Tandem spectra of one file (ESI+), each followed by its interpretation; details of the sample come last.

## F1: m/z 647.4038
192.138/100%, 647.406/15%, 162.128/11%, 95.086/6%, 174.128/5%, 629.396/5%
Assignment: Small ions: 174.128 C12H16N+, 162.128 C11H16N+, 95.086 C7H11+. Formula candidates: C39H55N2O6+ (score 0.16, explains 100%). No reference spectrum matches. Observed at 8.1 min.

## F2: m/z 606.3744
606.376/100% (C32H52N3O8+ precursor), 114.067/42% (C4H8N3O+), 588.366/12% (C32H50N3O7+ (H2O lost)), 198.124/10% (C9H16N3O2+), 184.073/10% (C9H12O4+•), 84.056/9% (C3H6N3+), 104.107/6% (C5H14NO+), 338.208/5% (C17H28N3O4+), 86.097/5% (C5H12N+), 107.086/3% (C8H11+), 96.056/3% (C4H6N3+), 120.081/2%, 85.040/2% (C3H5N2O+), 91.055/2% (C7H7+), 356.219/2% (C17H30N3O5+), 142.086/2% (C7H12NO2+), 570.356/2% (C32H48N3O6+ (2 H2O lost)), 105.070/2% (C8H9+), 79.055/2% (C6H7+), 93.071/2% (C7H9+), 119.086/2% (C9H11+), 81.071/2%, 199.148/2%, 95.086/2%, 562.177/2%, 224.140/1%, 502.156/1%, 129.103/1%
Assignment: Tentative composition C32H52N3O8+. Observed at 8.1 min.

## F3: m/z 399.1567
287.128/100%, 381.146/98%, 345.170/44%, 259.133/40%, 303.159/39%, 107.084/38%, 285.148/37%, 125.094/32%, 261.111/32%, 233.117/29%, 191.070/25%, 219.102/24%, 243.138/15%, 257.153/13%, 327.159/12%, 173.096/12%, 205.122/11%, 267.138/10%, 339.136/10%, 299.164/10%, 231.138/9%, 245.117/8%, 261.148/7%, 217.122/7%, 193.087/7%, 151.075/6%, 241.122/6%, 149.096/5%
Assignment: Reads as calcium adduct ion (CaC17H29NO7+). Observed at 7.6 min.

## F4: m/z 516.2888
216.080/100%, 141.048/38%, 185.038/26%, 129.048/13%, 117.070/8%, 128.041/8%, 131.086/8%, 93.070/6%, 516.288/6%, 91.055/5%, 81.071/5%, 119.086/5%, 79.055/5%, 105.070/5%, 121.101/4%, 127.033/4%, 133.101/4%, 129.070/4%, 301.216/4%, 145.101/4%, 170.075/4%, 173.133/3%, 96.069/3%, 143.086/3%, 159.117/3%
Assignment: Small ions: 131.086 C10H11+, 117.070 C9H9+, 93.070 C7H9+, 91.055 C7H7+. Formula candidates: C28H42N3O4S+ (score 0.41, explains 96%). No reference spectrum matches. Observed at 7.7 min.

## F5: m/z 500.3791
117.091/100% (C6H13O2+), 175.133/48% (C9H19O3+), 464.283/24%, 233.175/17% (C12H25O4+), 115.076/11% (C6H11O2+), 126.022/11%, 483.354/9% (C24H51O9+ (NH3 lost)), 99.081/6% (C6H11O+), 201.163/6% (C15H21+), 339.268/5%, 86.097/5%, 208.064/5%, 81.071/4% (C6H9+), 107.086/4% (C8H11+), 184.074/4%, 291.217/4%, 97.065/4%, 251.187/4%, 105.070/3%, 91.055/3%, 309.227/3%, 79.055/3%, 133.101/3%, 93.070/3%, 119.086/3%
Assignment: Likely PPG (8), CC(O)COC(C)COC(C)COC(C)COC(C)COC(C)COC(C)COC(C)CO or a close isomer (C24H50O9, [M+NH4]+). Likely class: Organooxygen compounds. Observed at 7.7 min.
Chance of each structure for C24H50O9 [M+NH4]+: PPG (8), CC(O)COC(C)COC(C)COC(C)COC(C)COC(C)COC(C)COC(C)CO (0.21); not listed (0.79)

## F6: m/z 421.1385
421.138/100% (C20H27ClNaO6+ precursor), 385.162/87% (C20H26NaO6+ (HCl lost)), 302.112/19% (C15H19NaO5+•), 343.151/17% (C18H24NaO5+ (C2H3ClO lost)), 173.057/5% (C9H10NaO2+), 274.117/4%, 248.065/3%, 341.173/3%
Assignment: C20H27ClNaO6+; most likely C20H27ClO6 as [M+Na]+. No structure assigned. Observed at 7.8 min.
Chance of each structure for C20H27ClO6 [M+Na]+: CC(C)C1(O)C(Cl)C2OC23C2(C)CCC4=C(COC4=O)C2CCC3(O)C1O (0.20); CC(C)C1C(Cl)C2OC23C2(C)CC(O)C4C(=O)OCC4C2CC2OC23C1O (0.17); CC(C)C1C(Cl)C2OC23C2(C)CC(O)C4=C(COC4=O)C2CCC3(O)C1O (0.10); C=C1CCC(O)C2(C)C=CC(=O)C(C)C2C(O)C2(O)C(C)C(=O)OC2C1Cl (0.06); not listed (0.47)

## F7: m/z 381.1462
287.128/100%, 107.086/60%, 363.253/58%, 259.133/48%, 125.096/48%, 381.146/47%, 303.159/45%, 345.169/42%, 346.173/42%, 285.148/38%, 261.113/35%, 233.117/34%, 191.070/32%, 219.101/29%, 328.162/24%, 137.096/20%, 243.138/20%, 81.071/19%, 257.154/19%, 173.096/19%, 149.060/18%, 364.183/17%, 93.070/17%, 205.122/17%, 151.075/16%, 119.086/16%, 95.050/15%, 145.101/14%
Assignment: Losses from the precursor: HCl to 345.169. Small ions: 173.096 C12H13O+, 145.101 C11H13+, 137.096 C9H13O+, 125.096 C8H13O+, 119.086 C9H11+, 107.086 C8H11+, 95.050 C6H7O+, 93.070 C7H9+. No formula scored well. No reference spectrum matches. Observed at 7.6 min.

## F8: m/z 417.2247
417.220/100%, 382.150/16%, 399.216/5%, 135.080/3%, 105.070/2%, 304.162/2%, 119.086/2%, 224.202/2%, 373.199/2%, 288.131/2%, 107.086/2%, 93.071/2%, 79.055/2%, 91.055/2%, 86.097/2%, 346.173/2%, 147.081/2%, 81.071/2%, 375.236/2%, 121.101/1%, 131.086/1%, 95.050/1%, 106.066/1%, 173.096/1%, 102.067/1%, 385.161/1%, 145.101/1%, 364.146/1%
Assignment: Small ions: 145.101 C11H13+, 135.080 C9H11O+, 131.086 C10H11+, 121.101 C9H13+, 119.086 C9H11+, 107.086 C8H11+, 106.066 C7H8N+, 105.070 C8H9+, 102.067 C3H8N3O+, 95.050 C6H7O+, 91.055 C7H7+, 79.055 C6H7+. No formula scored well. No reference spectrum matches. Observed at 7.8 min.

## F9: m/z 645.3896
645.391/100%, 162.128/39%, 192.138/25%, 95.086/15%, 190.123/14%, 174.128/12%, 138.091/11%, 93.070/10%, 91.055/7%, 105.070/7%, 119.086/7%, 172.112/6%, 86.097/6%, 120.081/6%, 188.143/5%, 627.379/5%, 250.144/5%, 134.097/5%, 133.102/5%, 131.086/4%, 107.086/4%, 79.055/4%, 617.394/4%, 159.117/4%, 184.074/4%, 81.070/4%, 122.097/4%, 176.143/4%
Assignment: Formula candidates: C39H53N2O6+ (score 0.72, explains 96%). Top candidate: [M+H]+ of C39H52N2O6. Under C39H53N2O6+: peaks explained: 627.379 C39H51N2O5+, 617.394 C38H53N2O5+, 250.144 C14H20NO3+, 192.138 C12H18NO+, 190.123 C12H16NO+, 188.143 C13H18N+, 176.143 C12H18N+, 174.128 C12H16N+, 172.112 C12H14N+, 162.128 C11H16N+, 159.117 C12H15+, 138.091 C8H12NO+, 134.097 C9H12N+, 133.102 C10H13+, 131.086 C10H11+, 122.097 C8H12N+, 119.086 C9H11+, 107.086 C8H11+, 105.070 C8H9+, 95.086 C7H11+, 93.070 C7H9+, 91.055 C7H7+, 86.097 C5H12N+, 81.070 C6H9+, 79.055 C6H7+. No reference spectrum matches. Observed at 7.9 min.

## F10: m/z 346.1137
196.079/100% (C10H14NOS+), 179.053/77% (C10H11OS+), 147.080/74% (C10H11O+), 96.045/58% (C5H6NO+), 146.096/53% (C10H12N+), 148.088/44% (C10H12O+•), 178.068/35% (C10H12NS+), 164.107/32% (C10H14NO+), 126.037/31% (C6H8NS+), 185.027/28% (C8H9O3S+), 298.111/27% (C14H20NO4S+ (CH4S lost)), 122.060/25% (C7H8NO+), 128.017/23% (C5H6NOS+), 176.020/21% (C6H10NOS2+), 137.042/19% (C8H9S+), 91.055/19% (C7H7+), 144.048/19% (C6H10NOS+), 81.034/18% (C5H5O+), 133.065/17% (C9H9O+), 95.050/17% (C6H7O+), 244.083/17% (C11H18NOS2+), 129.070/16% (C10H9+), 145.065/16% (C10H9O+), 117.070/15% (C9H9+), 151.058/15% (C9H11S+), 105.070/14% (C8H9+), 328.131/14%, 119.086/13% (C9H11+)
Assignment: C15H24NO4S2+; most likely C15H23NO4S2 as [M+H]+. No structure assigned. Observed at 7.8 min.

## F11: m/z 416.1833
381.146/100% (C20H26ClO5+ (H2O + NH3 lost)), 287.128/46% (C17H19O4+), 345.170/28%, 303.159/18% (C18H23O4+), 285.148/15% (C18H21O3+), 259.133/15%, 261.112/13%, 107.086/13% (C8H11+), 125.096/13% (C8H13O+), 233.117/9% (C14H17O3+), 191.070/7% (C11H11O3+), 219.102/7% (C13H15O3+), 243.138/5%, 339.136/5% (C18H24ClO4+ (C2H7NO2 lost)), 257.154/5% (C17H21O2+), 327.159/4%, 267.138/3%
Assignment: C20H31ClNO6+; most likely C20H27ClO6 as [M+NH4]+. No structure assigned. Another ion of the same compound would help confirm this. Observed at 7.6 min.

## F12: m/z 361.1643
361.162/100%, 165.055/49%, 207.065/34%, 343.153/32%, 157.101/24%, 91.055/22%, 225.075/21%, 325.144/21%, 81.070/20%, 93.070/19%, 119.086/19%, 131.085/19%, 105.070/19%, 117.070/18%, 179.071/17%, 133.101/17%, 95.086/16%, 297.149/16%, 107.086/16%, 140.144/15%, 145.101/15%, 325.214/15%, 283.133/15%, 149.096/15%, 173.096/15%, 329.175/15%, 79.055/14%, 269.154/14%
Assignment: Losses from the precursor: H2O to 343.153, 2 H2O to 325.144, CH2O2 + H2O to 297.149. Small ions: 173.096 C12H13O+, 157.101 C12H13+, 149.096 C10H13O+, 145.101 C11H13+, 140.144 C9H18N+, 133.101 C10H13+, 131.085 C10H11+, 119.086 C9H11+, 117.070 C9H9+, 107.086 C8H11+, 105.070 C8H9+, 95.086 C7H11+, 93.070 C7H9+, 91.055 C7H7+, 81.070 C6H9+, 79.055 C6H7+. Possible markers: 91.055 (benzyl or tropylium). No formula scored well. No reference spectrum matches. Observed at 7.4 min.

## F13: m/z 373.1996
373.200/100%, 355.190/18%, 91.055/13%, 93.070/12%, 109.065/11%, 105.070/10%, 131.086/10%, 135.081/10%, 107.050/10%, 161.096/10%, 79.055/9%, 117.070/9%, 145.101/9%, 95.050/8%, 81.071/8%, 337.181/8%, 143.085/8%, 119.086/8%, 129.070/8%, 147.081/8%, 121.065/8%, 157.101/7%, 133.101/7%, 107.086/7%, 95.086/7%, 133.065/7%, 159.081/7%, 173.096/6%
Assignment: Losses from the precursor: H2O to 355.190. Small ions: 157.101 C12H13+, 145.101 C11H13+, 143.085 C11H11+, 135.081 C9H11O+, 133.101 C10H13+, 133.065 C9H9O+, 131.086 C10H11+, 129.070 C10H9+, 121.065 C8H9O+, 119.086 C9H11+, 117.070 C9H9+, 109.065 C7H9O+, 107.086 C8H11+, 107.050 C7H7O+, 105.070 C8H9+, 95.086 C7H11+, 95.050 C6H7O+, 93.070 C7H9+, 91.055 C7H7+. Possible markers: 91.055 (benzyl or tropylium). No formula scored well. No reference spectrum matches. Observed at 7.4 min.

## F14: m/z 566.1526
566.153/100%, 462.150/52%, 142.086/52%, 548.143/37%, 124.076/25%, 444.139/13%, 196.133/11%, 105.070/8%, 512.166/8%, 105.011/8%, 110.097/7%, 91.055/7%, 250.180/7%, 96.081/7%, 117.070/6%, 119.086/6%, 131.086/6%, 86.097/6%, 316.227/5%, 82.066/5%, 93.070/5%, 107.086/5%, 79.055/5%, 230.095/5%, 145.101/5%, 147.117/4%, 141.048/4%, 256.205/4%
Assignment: Losses from the precursor: H2O to 548.143. Small ions: 147.117 C11H15+, 145.101 C11H13+, 142.086 C7H12NO2+, 131.086 C10H11+, 124.076 C7H10NO+, 119.086 C9H11+, 117.070 C9H9+, 110.097 C7H12N+, 107.086 C8H11+, 105.070 C8H9+, 96.081 C6H10N+, 93.070 C7H9+, 91.055 C7H7+, 86.097 C5H12N+, 79.055 C6H7+. No formula scored well. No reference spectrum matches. Observed at 7.8 min.

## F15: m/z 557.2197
557.219/100% (C24H38NaO13+ precursor), 281.100/48% (C12H18NaO6+), 195.063/32% (C8H12NaO4+), 367.137/24% (C16H24NaO8+), 299.110/19% (C12H20NaO7+), 385.147/15% (C16H26NaO9+), 213.073/12% (C8H14NaO5+), 453.173/10% (C20H30NaO10+), 471.184/10% (C20H32NaO11+ (C4H6O2 lost)), 86.097/5%, 504.317/3%, 184.073/3%, 104.107/2%, 145.101/2%, 84.081/2%, 93.070/2%, 126.022/2%, 522.322/2%, 119.086/2%, 107.086/2%, 91.055/2%, 95.086/1%
Assignment: Likely CC(O)CC(=O)OC(C)CC(=O)OC(C)CC(=O)OC(C)CC(=O)OC(C)CC(=O)OC(C)CC(=O)O (C24H38O13, [M+Na]+). Observed at 8.0 min.
Chance of each structure for C24H38O13 [M+Na]+: CC(O)CC(=O)OC(C)CC(=O)OC(C)CC(=O)OC(C)CC(=O)OC(C)CC(=O)OC(C)CC(=O)O (0.78); not listed (0.22)

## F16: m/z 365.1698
365.169/100% (C14H31NaO7P+ precursor), 146.982/31% (C2H5NaO4P+), 265.081/30% (C8H19NaO6P+), 247.071/21% (C8H17NaO5P+), 329.173/6% (C13H30O7P+ (CHNa lost)), 164.993/6% (C2H7NaO5P+), 93.070/5% (C7H9+), 347.184/5%, 91.055/5% (C7H7+), 119.086/5% (C9H11+), 81.070/5% (C6H9+), 163.112/5% (C11H15O+), 321.144/4% (C12H27NaO6P+ (C2H4O lost)), 121.102/4% (C9H13+), 145.101/4% (C11H13+), 133.101/4% (C10H13+), 157.101/4% (C12H13+), 109.065/4% (C7H9O+), 105.070/4% (C8H9+), 95.086/3% (C7H11+), 107.086/3% (C8H11+), 95.050/3% (C6H7O+), 109.102/3% (C8H13+), 311.163/3% (C13H28O6P+ (CH3NaO lost)), 131.086/3% (C10H11+), 283.168/3%, 147.117/3% (C11H15+), 107.050/3% (C7H7O+)
Assignment: C14H31NaO7P+; most likely C14H31O7P as [M+Na]+. No structure assigned. Observed at 8.1 min.
Chance of each structure for C14H31O7P [M+Na]+: bis(2-butoxyethyl) 2-hydroxyethyl phosphate, CCCCOCCOP(=O)(OCCO)OCCOCCCC (0.38); not listed (0.62)

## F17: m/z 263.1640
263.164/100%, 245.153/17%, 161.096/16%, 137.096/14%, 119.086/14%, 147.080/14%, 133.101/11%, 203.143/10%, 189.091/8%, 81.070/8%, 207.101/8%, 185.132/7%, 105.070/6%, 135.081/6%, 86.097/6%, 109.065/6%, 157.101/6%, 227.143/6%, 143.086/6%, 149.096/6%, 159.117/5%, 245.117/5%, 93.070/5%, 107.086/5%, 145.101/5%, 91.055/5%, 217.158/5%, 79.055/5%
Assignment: Losses from the precursor: H2O to 245.153, 2 H2O to 227.143, C4H8 to 207.101, C2H4O2 to 203.143. Small ions: 161.096 C11H13O+, 159.117 C12H15+, 157.101 C12H13+, 149.096 C10H13O+, 147.080 C10H11O+, 145.101 C11H13+, 143.086 C11H11+, 137.096 C9H13O+, 135.081 C9H11O+, 133.101 C10H13+, 119.086 C9H11+, 109.065 C7H9O+, 107.086 C8H11+, 105.070 C8H9+, 93.070 C7H9+, 91.055 C7H7+, 86.097 C5H12N+, 81.070 C6H9+. Possible markers: 91.055 (benzyl or tropylium), 86.097 (leucine or isoleucine immonium). No formula scored well. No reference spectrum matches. Observed at 7.6 min.

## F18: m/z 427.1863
234.113/100% (C13H16NO3+), 173.096/25% (C12H13O+), 135.081/10% (C9H11O+), 101.060/10% (C5H9O2+), 161.096/8% (C11H13O+), 147.081/7% (C10H11O+), 145.101/4% (C11H13+), 391.210/4%, 100.040/4%, 117.070/4%, 107.049/3%, 91.055/3%, 145.065/3%, 119.086/3%
Assignment: Tentatively CC(C)(c1ccc(OCC2CNC(=O)O2)cc1)c1ccc(OCC2CNC(=O)O2)cc1 (C23H26N2O6, [M+H]+). Observed at 8.0 min.
Chance of each structure for C23H26N2O6 [M+H]+: CC(C)(c1ccc(OCC2CNC(=O)O2)cc1)c1ccc(OCC2CNC(=O)O2)cc1 (0.53); not listed (0.47)

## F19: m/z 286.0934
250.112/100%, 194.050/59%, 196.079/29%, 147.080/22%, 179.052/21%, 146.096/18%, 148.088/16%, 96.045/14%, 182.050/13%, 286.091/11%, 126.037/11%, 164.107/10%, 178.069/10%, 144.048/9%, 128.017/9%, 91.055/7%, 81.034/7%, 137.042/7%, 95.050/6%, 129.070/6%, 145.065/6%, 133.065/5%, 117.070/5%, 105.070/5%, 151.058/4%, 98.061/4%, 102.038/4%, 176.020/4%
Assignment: Small ions: 164.107 C10H14NO+, 147.080 C10H11O+, 146.096 C10H12N+, 145.065 C10H9O+, 96.045 C5H6NO+, 95.050 C6H7O+, 91.055 C7H7+, 81.034 C5H5O+. No formula scored well. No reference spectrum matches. Observed at 7.6 min.

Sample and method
Study organism: Lingulodinium
MS platform: Q Exactive
Sample metadata: setting: coastal pier, red tide bloom; material: seawater dissolved organic matter (PPL extracted); method: positive mode
Project: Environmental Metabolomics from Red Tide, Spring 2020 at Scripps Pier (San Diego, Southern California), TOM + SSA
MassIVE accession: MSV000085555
